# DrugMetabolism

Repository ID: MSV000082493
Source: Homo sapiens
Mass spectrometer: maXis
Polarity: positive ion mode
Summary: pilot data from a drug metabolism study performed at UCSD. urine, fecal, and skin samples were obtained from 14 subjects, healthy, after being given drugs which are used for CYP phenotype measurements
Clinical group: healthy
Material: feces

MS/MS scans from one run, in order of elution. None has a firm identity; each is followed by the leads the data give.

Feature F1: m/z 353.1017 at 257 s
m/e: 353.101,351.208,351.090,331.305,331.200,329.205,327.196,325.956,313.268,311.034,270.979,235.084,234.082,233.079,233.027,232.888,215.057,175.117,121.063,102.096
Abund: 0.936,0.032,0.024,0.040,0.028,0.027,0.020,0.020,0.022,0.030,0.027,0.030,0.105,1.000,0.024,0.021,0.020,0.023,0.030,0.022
Ion C18H18NaO6+, likely [M+Na]+ of C18H18O6; structure open. A better scan would help confirm this.
Candidates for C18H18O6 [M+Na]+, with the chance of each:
O=C(OCCOCCOC(=O)c1ccccc1O)c1ccccc1 (in silico), p=0.18
none of these, p=0.82

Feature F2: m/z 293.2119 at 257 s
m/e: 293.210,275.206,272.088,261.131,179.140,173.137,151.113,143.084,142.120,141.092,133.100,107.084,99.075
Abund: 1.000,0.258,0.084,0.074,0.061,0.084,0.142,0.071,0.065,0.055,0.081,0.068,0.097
Composition C18H29O3+; not identified further. A better scan would help confirm this.

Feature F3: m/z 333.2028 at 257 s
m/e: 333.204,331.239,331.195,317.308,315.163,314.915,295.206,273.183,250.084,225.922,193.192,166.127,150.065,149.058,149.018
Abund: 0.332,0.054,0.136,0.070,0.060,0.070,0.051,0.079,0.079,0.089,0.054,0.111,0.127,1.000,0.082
label: C20H29O4+ (precursor),-,-,-,-,-,-,C18H25O2+ (loss of C2H4O2),-,-,-,-,-,C9H9O2+,-
Tentative composition C20H29O4+. A better scan would help confirm this.

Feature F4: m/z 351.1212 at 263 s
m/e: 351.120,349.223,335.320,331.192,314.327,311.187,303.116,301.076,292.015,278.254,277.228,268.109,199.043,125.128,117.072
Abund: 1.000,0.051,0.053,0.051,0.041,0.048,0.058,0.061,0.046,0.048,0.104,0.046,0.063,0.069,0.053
Composition C19H20NaO5+; not identified further. Another ion of the same compound would help confirm this.

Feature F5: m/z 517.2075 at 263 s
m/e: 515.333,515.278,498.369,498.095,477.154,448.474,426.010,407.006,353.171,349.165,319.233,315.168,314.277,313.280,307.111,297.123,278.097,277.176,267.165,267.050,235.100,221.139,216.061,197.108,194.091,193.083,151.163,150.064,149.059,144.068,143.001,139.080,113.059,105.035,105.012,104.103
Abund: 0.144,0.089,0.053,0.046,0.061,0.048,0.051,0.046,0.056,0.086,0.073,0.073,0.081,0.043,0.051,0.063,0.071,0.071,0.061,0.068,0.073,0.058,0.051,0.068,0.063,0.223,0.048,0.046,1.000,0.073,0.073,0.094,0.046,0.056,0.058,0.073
label: -,-,-,-,-,-,-,-,C22H25O4+,C19H25O6+,-,-,-,-,-,-,-,C17H25O3+,-,C12H11O7+,-,C10H21O5+,-,-,-,C11H13O3+,-,-,C9H9O2+,-,-,-,C6H9O2+,C7H5O+,-,-
Tentative composition C27H33O10+. Class: Benzene and substituted derivatives. A better scan would help confirm this.
Candidates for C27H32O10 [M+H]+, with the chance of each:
O=C(CCCC(=O)OCCOCCOC(=O)c1ccccc1)OCCOCCOC(=O)c1ccccc1 (in silico), p=0.12
CC(C)(C(=O)OCCOCCOC(=O)c1ccccc1)C(=O)OCCOCCOC(=O)c1ccccc1 (in silico), p=0.03
none of these, p=0.85

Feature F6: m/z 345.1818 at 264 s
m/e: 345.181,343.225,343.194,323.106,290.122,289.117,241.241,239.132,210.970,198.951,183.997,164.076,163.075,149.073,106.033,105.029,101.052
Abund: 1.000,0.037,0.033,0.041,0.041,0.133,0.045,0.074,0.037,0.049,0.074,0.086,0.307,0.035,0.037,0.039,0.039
Tentative composition C19H25N2O4+. A better scan would help confirm this.

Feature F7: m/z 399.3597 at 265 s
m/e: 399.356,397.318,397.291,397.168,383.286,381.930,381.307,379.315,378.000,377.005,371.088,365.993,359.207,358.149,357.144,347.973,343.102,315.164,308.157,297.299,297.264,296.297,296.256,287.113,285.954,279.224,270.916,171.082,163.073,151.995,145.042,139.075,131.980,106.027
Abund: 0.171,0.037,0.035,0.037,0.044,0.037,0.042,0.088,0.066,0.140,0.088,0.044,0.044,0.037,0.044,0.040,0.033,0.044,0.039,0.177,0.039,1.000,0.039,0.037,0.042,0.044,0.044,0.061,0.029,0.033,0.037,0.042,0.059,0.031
label: C23H47N2O3+ (precursor),-,-,-,-,-,-,-,-,-,-,-,-,-,-,-,-,-,-,-,-,C19H38NO+,-,-,-,-,-,-,-,-,-,C8H11O2+,-,-
Tentative composition C23H47N2O3+.
Candidates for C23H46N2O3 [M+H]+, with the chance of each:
pendecamaine, CCCCCCCCCCCCCCCC(=O)NCCC[N+](C)(C)CC(=O)[O-], p=0.46
none of these, p=0.54

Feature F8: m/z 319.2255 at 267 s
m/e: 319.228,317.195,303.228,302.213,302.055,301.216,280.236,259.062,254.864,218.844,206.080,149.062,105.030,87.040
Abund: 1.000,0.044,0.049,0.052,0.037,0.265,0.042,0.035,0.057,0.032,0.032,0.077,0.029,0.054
Tentative composition C20H31O3+.

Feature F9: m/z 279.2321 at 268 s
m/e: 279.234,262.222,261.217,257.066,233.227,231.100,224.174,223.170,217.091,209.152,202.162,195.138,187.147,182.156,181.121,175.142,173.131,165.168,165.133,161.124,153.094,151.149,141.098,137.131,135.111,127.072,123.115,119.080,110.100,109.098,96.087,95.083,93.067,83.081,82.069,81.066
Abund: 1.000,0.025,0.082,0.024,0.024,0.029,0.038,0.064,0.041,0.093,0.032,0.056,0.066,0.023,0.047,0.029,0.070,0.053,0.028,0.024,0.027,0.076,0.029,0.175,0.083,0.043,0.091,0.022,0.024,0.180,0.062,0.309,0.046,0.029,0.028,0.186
Composition C18H31O2+; not identified further. A better scan would help confirm this.

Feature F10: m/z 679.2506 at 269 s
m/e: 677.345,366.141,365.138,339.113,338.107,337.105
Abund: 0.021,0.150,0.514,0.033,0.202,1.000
Tentative formulas, best first: C40H39O10+, score 0.17.

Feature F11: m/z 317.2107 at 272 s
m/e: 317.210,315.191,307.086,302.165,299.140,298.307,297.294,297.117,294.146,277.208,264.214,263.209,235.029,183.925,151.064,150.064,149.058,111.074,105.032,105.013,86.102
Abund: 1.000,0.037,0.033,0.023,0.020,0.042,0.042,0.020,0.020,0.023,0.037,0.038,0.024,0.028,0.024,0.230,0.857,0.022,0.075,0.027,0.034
label: C20H29O3+ (precursor),-,-,-,-,-,-,-,-,-,-,-,-,-,-,-,C9H9O2+,-,C7H5O+,-,-
Tentative composition C20H29O3+. A better scan would help confirm this.

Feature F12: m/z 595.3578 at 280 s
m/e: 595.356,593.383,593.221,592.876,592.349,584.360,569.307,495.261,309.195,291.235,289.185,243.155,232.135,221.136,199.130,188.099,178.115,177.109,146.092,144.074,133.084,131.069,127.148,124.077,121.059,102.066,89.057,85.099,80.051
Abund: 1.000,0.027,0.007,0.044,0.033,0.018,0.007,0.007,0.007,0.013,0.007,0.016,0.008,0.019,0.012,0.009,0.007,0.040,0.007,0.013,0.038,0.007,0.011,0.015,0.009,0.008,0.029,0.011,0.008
Fragments with one fitting formula: 127.148 C9H19+, 124.077 C7H10NO+, 85.099 C6H13+, 80.051 C5H6N+.

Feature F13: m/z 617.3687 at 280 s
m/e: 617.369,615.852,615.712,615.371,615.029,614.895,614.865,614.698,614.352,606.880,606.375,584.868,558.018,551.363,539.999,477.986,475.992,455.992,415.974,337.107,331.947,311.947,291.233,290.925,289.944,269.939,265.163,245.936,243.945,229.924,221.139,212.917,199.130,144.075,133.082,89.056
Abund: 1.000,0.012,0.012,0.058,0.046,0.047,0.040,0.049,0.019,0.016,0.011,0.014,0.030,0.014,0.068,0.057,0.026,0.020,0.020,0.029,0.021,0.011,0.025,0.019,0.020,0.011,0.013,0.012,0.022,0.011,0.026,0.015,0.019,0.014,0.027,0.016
Tentative composition C28H57O14+. A better scan would help confirm this.

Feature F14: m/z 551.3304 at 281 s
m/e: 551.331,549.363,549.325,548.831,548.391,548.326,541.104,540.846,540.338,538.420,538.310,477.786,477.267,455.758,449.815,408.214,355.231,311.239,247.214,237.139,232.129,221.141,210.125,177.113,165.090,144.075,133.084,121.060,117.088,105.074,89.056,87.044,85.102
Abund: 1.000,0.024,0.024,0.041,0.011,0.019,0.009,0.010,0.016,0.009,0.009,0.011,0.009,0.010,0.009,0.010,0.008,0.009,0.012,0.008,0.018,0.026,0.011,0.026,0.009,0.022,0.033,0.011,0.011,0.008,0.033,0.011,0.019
Fragments with one fitting formula: 144.075 C5H10N3O2+, 87.044 C4H7O2+, 85.102 C6H13+.

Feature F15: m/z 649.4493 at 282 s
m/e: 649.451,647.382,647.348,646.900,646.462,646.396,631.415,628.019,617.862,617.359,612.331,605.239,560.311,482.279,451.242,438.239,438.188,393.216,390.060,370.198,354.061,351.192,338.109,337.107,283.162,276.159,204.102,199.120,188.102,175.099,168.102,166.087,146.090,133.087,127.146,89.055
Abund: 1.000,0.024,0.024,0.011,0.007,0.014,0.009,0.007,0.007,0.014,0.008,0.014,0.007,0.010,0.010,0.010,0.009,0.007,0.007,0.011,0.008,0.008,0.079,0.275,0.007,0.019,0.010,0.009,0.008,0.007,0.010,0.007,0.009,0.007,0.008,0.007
Tentative composition C32H66NaO11+. Another ion of the same compound would help confirm this.

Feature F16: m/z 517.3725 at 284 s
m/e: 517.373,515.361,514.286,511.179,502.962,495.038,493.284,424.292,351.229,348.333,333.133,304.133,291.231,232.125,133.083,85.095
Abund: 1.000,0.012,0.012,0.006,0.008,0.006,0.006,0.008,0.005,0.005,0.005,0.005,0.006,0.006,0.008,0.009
Tentative composition C26H54NaO8+. A better scan would help confirm this.
